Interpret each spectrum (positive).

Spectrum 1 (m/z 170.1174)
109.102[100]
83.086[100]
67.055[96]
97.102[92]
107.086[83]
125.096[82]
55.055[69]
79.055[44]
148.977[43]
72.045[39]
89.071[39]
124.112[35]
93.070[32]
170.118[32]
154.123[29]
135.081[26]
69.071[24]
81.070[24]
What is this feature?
The ion is C9H16NO2+. This scan alone may not settle the call. Elutes at 136 s.
Assigned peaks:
- 55.055 C4H7+
- 67.055 C5H7+
- 69.071 C5H9+
- 72.045 C3H6NO+ (C6H10O lost)
- 79.055 C6H7+ (C3H9NO2 lost)
- 81.070 C6H9+ (C3H7NO2 lost)
- 83.086 C6H11+ (C3H5NO2 lost)
- 93.070 C7H9+ (C2H7NO2 lost)
- 97.102 C7H13+ (C2H3NO2 lost)
- 107.086 C8H11+ (CH5NO2 lost)
- 109.102 C8H13+ (CH3NO2 lost)
- 124.112 C8H14N+ (CH2O2 lost)
- 125.096 C8H13O+ (CH3NO lost)
- 135.081 C9H11O+ (H2O + NH3 lost)
- 170.118 C9H16NO2+ (precursor)

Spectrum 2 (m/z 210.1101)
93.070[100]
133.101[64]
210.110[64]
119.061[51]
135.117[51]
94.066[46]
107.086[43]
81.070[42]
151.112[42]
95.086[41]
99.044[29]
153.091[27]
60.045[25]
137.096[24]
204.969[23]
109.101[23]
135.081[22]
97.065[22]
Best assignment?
Likely formula C9H17NO3 ([M+Na]+, ion C9H17NNaO3+). This ion alone may not settle the call. Elutes at 137 s.
Assigned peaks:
- 60.045 C2H6NO+
- 81.070 C6H9+
- 93.070 C7H9+
- 94.066 C6H8N+
- 95.086 C7H11+
- 97.065 C6H9O+
- 99.044 C5H7O2+
- 107.086 C8H11+
- 109.101 C8H13+
- 135.081 C9H11O+ (H6NNaO2 lost)
- 137.096 C9H13O+ (H4NNaO2 lost)
- 153.091 C9H13O2+ (H4NNaO lost)
- 210.110 C9H17NNaO3+ (precursor)

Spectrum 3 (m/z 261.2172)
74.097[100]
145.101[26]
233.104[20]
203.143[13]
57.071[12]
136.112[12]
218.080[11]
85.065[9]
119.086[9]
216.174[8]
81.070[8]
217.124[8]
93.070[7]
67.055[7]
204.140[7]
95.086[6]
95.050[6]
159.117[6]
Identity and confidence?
Best ion formula, uncertain: C13H29N2O3+. The call may need more than this one scan. Elutes at 137 s.
Assigned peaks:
- 57.071 C4H9+
- 67.055 C5H7+
- 74.097 C4H12N+
- 81.070 C6H9+
- 85.065 C5H9O+
- 93.070 C7H9+
- 95.050 C6H7O+
- 95.086 C7H11+
- 119.086 C9H11+
- 136.112 C9H14N+

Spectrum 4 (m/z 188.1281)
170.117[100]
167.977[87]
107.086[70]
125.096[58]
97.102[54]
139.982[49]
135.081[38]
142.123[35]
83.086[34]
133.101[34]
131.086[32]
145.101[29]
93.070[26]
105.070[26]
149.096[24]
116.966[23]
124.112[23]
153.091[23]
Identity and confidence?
Likely formula C9H17NO3 ([M+H]+, ion C9H18NO3+). Elutes at 138 s.
Ranked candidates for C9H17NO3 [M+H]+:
- 20% 8-amino-7-oxononanoic acid, CC(N)C(=O)CCCCCC(=O)O
- 12% 9-amino-9-oxononanoic acid, NC(=O)CCCCCCCC(=O)O
- 4% 9-amino-8-oxononanoic acid, NCC(=O)CCCCCCC(=O)O
- 64% none of these
Assigned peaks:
- 83.086 C6H11+
- 93.070 C7H9+ (C2H9NO3 lost)
- 97.102 C7H13+ (C2H5NO3 lost)
- 105.070 C8H9+ (CH9NO3 lost)
- 107.086 C8H11+ (CH7NO3 lost)
- 124.112 C8H14N+ (CH2O2 + H2O lost)
- 125.096 C8H13O+ (CH5NO2 lost)
- 135.081 C9H11O+ (2 H2O + NH3 lost)
- 142.123 C8H16NO+ (CH2O2 lost)
- 153.091 C9H13O2+ (H2O + NH3 lost)
- 170.117 C9H16NO2+ (H2O lost)

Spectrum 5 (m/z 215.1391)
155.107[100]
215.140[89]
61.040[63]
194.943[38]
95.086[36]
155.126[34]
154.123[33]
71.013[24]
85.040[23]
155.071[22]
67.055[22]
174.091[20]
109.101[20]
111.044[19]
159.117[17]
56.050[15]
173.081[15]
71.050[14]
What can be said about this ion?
[M+H]+ of C10H18N2O3; best candidate, uncertain: Dethiobiotin, CC1NC(=O)NC1CCCCCC(=O)O. Elutes at 138 s.
Ranked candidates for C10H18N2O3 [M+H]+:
- 55% Dethiobiotin, CC1NC(=O)NC1CCCCCC(=O)O
- 45% none of these
Assigned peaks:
- 56.050 C3H6N+
- 67.055 C5H7+
- 71.013 C3H3O2+
- 71.050 C4H7O+
- 85.040 C3H5N2O+
- 95.086 C7H11+
- 109.101 C8H13+
- 111.044 C6H7O2+
- 154.123 C9H16NO+ (CH3NO2 lost)
- 155.071 C8H11O3+ (C2H8N2 lost)
- 155.107 C9H15O2+ (CH4N2O lost)
- 215.140 C10H19N2O3+ (precursor)

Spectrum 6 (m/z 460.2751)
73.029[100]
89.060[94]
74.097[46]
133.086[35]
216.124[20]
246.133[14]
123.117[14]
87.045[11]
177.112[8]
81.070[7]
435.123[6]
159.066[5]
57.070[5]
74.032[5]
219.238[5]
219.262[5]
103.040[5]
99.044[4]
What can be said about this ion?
Best ion formula, uncertain: C19H42NO11+. The call may need more than this one scan. Elutes at 138 s.
Assigned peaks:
- 57.070 C4H9+
- 73.029 C3H5O2+
- 81.070 C6H9+
- 87.045 C4H7O2+
- 89.060 C4H9O2+
- 99.044 C5H7O2+
- 103.040 C4H7O3+
- 123.117 C9H15+
- 159.066 C7H11O4+
- 177.112 C8H17O4+
- 216.124 C10H18NO4+
- 246.133 C11H20NO5+

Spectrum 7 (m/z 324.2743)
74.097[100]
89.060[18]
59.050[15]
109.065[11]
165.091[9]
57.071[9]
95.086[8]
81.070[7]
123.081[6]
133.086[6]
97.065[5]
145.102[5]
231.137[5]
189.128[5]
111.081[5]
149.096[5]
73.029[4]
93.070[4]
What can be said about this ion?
Low-mass fragments fit 123.081 C8H11O+, 109.065 C7H9O+, 97.065 C6H9O+, 95.086 C7H11+, 89.060 C4H9O2+, 81.070 C6H9+. Often a marker: 89.060 (polyethylene glycol unit); isomers are possible. Elutes at 138 s.

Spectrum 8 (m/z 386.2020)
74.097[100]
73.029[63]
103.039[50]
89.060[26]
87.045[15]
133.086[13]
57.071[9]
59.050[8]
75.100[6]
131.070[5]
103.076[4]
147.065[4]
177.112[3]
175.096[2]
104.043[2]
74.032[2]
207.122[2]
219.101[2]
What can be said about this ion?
Low-mass fragments fit 103.039 C4H7O3+, 89.060 C4H9O2+, 87.045 C4H7O2+. Often a marker: 89.060 (polyethylene glycol unit); isomers are possible. Elutes at 140 s.

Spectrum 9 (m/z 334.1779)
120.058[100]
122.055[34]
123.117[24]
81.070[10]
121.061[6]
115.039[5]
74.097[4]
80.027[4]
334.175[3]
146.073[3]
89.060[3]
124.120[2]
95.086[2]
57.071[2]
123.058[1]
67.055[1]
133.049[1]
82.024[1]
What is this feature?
Likely formula C16H28ClNO4 ([M+H]+, ion C16H29ClNO4+). This scan alone may not settle the call. Elutes at 141 s.
Ranked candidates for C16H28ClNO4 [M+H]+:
- 10% CC1(C)CC(OC(=O)CCCC(=O)O)CC(C)(C)N1CCCl (in silico)
- 90% none of these
Assigned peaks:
- 74.097 C4H12N+
- 81.070 C6H9+
- 115.039 C5H7O3+
- 120.058 C5H11ClN+
- 123.117 C9H15+
- 334.175 C16H29ClNO4+ (precursor)

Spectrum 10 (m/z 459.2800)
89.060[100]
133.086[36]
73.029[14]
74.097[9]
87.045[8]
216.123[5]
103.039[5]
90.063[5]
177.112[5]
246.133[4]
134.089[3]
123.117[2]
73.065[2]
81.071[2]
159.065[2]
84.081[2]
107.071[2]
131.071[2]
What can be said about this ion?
[M+H]+ of C20H42O11, probably decaethylene glycol, OCCOCCOCCOCCOCCOCCOCCOCCOCCOCCO. Elutes at 142 s.
Ranked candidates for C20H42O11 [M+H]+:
- 89% decaethylene glycol, OCCOCCOCCOCCOCCOCCOCCOCCOCCOCCO
- 11% none of these
Assigned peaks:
- 73.029 C3H5O2+
- 87.045 C4H7O2+
- 89.060 C4H9O2+
- 103.039 C4H7O3+
- 177.112 C8H17O4+

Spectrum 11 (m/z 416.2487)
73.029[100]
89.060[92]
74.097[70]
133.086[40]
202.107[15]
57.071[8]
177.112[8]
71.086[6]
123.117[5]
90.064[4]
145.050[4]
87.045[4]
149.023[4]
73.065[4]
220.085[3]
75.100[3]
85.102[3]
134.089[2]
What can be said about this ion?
Best ion formula, uncertain: C17H38NO10+. Elutes at 147 s.
Assigned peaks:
- 57.071 C4H9+
- 71.086 C5H11+
- 73.029 C3H5O2+
- 89.060 C4H9O2+
- 123.117 C9H15+
- 145.050 C6H9O4+
- 177.112 C8H17O4+
- 202.107 C9H16NO4+

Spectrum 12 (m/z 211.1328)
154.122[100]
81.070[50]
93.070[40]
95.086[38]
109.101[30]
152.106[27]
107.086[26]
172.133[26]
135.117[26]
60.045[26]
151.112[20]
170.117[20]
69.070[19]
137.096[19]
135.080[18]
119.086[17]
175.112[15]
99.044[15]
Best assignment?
Likely formula C12H18O3 ([M+H]+, ion C12H19O3+). Elutes at 147 s.
Assigned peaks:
- 69.070 C5H9+
- 81.070 C6H9+
- 93.070 C7H9+
- 95.086 C7H11+
- 99.044 C5H7O2+
- 107.086 C8H11+
- 109.101 C8H13+
- 119.086 C9H11+ (C3H8O3 lost)
- 135.080 C9H11O+ (C3H8O2 lost)
- 135.117 C10H15+ (C2H4O3 lost)
- 137.096 C9H13O+ (C3H6O2 lost)
- 151.112 C10H15O+ (C2H4O2 lost)
- 175.112 C12H15O+ (2 H2O lost)

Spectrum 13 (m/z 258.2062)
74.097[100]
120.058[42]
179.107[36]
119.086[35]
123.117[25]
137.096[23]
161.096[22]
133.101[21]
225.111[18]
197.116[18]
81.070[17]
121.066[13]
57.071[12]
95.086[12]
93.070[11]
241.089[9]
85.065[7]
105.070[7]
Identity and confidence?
Best ion formula, uncertain: C14H28NO3+. Elutes at 148 s.
Assigned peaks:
- 57.071 C4H9+
- 81.070 C6H9+
- 85.065 C5H9O+
- 93.070 C7H9+
- 95.086 C7H11+
- 105.070 C8H9+
- 119.086 C9H11+
- 120.058 C8H8O+•
- 121.066 C8H9O+
- 123.117 C9H15+
- 137.096 C9H13O+

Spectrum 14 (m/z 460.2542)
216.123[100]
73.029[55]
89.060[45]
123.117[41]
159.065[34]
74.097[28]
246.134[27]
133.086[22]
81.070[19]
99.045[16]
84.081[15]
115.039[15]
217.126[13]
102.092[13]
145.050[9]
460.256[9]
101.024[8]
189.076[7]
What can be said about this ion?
Best ion formula, uncertain: C22H38NO9+. This scan alone may not settle the call. Elutes at 148 s.
Assigned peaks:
- 73.029 C3H5O2+
- 74.097 C4H12N+
- 81.070 C6H9+
- 84.081 C5H10N+
- 89.060 C4H9O2+
- 99.045 C5H7O2+
- 101.024 C4H5O3+
- 102.092 C5H12NO+
- 115.039 C5H7O3+
- 123.117 C9H15+
- 145.050 C6H9O4+
- 159.065 C7H11O4+
- 189.076 C8H13O5+
- 216.123 C10H18NO4+
- 246.134 C11H20NO5+
- 460.256 C22H38NO9+ (precursor)

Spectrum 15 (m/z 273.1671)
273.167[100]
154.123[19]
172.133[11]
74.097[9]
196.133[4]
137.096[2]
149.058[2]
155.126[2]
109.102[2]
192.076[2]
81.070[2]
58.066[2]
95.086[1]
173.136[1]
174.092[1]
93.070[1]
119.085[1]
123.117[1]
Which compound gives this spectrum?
Best ion formula, uncertain: C12H26NaO5+. This ion alone may not settle the call. Elutes at 150 s.

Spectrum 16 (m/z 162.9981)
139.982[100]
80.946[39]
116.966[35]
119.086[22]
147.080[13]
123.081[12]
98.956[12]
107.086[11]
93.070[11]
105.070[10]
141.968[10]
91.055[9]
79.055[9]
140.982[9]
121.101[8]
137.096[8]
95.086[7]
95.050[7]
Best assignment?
Likely inorganic or metal-containing ion. This scan alone may not settle the call. Elutes at 150 s.

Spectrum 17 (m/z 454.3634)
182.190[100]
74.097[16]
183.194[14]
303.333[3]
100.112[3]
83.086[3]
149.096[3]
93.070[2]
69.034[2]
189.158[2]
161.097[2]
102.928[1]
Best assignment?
Formula candidates: C25H48N3O4+ (66% of fragment height). Top candidate: [M+H]+ of C25H47N3O4. Assuming C25H48N3O4+: fragment formulas: 182.190 C12H24N+, 74.097 C4H12N+. Elutes at 154 s.

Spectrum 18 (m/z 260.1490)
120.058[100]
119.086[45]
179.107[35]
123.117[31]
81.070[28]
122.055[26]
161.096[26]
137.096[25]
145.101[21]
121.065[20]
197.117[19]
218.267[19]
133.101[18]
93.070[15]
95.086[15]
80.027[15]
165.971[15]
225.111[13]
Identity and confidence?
Likely formula C12H18O5 ([M+NH4]+, ion C12H22NO5+). Elutes at 154 s.
Assigned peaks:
- 80.027 C5H4O+•
- 81.070 C6H9+
- 93.070 C7H9+
- 95.086 C7H11+
- 119.086 C9H11+
- 120.058 C8H8O+•
- 121.065 C8H9O+
- 123.117 C9H15+
- 137.096 C9H13O+
- 161.096 C11H13O+ (CH9NO4 lost)
- 179.107 C11H15O2+ (CH7NO3 lost)
- 197.117 C11H17O3+ (CH5NO2 lost)

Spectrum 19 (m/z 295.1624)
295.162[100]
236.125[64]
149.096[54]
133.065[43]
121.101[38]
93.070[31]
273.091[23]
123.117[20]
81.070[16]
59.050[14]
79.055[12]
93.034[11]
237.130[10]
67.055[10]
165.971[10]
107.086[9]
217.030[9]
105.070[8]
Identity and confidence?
Best ion formula, uncertain: C13H24N2NaO4+. This ion alone may not settle the call. Elutes at 158 s.
Assigned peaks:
- 59.050 C3H7O+
- 67.055 C5H7+
- 79.055 C6H7+
- 81.070 C6H9+
- 93.034 C6H5O+
- 93.070 C7H9+
- 105.070 C8H9+
- 107.086 C8H11+
- 123.117 C9H15+
- 133.065 C9H9O+
- 149.096 C10H13O+
- 236.125 C11H19NNaO3+ (C2H5NO lost)
- 295.162 C13H24N2NaO4+ (precursor)

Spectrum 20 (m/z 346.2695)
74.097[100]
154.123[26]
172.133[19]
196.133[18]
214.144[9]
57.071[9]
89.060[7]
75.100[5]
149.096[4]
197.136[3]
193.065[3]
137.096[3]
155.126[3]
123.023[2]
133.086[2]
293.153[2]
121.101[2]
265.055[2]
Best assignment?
Formula candidates: C17H36N3O4+ (65% of fragment height). Low-mass fragments fit 172.133 C9H18NO2+, 154.123 C9H16NO+, 89.060 C4H9O2+, 74.097 C4H12N+. Elutes at 159 s.

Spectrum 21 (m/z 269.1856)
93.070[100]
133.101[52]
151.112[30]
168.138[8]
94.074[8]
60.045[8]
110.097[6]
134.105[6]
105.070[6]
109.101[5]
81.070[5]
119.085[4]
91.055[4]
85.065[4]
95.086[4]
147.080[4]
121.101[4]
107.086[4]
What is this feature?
Formula candidates: C14H25N2O3+ (81% of fragment height). Top candidate: [M+H]+ of C14H24N2O3. Assuming C14H25N2O3+: peaks explained: 168.138 C10H18NO+, 151.112 C10H15O+, 147.080 C10H11O+, 119.085 C9H11+, 110.097 C7H12N+, 109.101 C8H13+, 105.070 C8H9+, 95.086 C7H11+, 93.070 C7H9+, 91.055 C7H7+, 85.065 C5H9O+, 81.070 C6H9+, 60.045 C2H6NO+. Elutes at 160 s.

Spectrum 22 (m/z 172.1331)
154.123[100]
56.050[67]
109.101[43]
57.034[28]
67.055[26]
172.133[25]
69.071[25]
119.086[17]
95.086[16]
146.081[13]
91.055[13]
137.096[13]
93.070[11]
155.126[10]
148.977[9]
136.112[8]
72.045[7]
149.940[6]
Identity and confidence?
Likely formula C9H17NO2 ([M+H]+, ion C9H18NO2+). Elutes at 161 s.
Assigned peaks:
- 56.050 C3H6N+
- 57.034 C3H5O+
- 67.055 C5H7+
- 69.071 C5H9+
- 72.045 C3H6NO+
- 91.055 C7H7+ (C2H11NO2 lost)
- 93.070 C7H9+ (C2H9NO2 lost)
- 95.086 C7H11+ (C2H7NO2 lost)
- 109.101 C8H13+ (CH5NO2 lost)
- 119.086 C9H11+ (2 H2O + NH3 lost)
- 136.112 C9H14N+ (2 H2O lost)
- 137.096 C9H13O+ (H2O + NH3 lost)
- 154.123 C9H16NO+ (H2O lost)
- 172.133 C9H18NO2+ (precursor)

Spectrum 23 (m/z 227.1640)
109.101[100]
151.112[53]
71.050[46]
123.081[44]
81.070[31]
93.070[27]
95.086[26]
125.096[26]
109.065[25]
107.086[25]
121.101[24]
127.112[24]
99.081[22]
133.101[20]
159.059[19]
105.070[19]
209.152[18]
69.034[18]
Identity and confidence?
Low-mass fragments fit 151.112 C10H15O+, 127.112 C8H15O+, 125.096 C8H13O+, 123.081 C8H11O+, 109.101 C8H13+, 109.065 C7H9O+, 107.086 C8H11+, 99.081 C6H11O+, 95.086 C7H11+, 93.070 C7H9+, 81.070 C6H9+, 71.050 C4H7O+, 69.034 C4H5O+. Elutes at 161 s.

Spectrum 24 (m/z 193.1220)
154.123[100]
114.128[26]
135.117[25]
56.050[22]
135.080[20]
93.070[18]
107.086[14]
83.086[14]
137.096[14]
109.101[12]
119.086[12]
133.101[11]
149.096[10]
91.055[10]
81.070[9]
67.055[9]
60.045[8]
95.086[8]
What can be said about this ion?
The ion is C12H17O2+. Some main peaks are unassigned, so the spectrum may be mixed. Elutes at 162 s.

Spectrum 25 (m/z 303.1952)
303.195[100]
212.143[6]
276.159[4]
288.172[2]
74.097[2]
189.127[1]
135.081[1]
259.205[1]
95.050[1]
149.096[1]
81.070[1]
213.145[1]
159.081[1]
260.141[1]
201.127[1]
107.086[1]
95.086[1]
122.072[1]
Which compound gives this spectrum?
Best ion formula, uncertain: C19H27O3+. Elutes at 163 s.

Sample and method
Source given for the study: environmental samples
Instrument: Q Exactive HF
Preparation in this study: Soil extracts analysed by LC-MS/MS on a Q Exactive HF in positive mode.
Run details: material: forest soil; setting: forest; method: positive mode LC-MS/MS, Q Exactive HF
Dataset: Tuebingen Forest Soil Meta-Metabolome
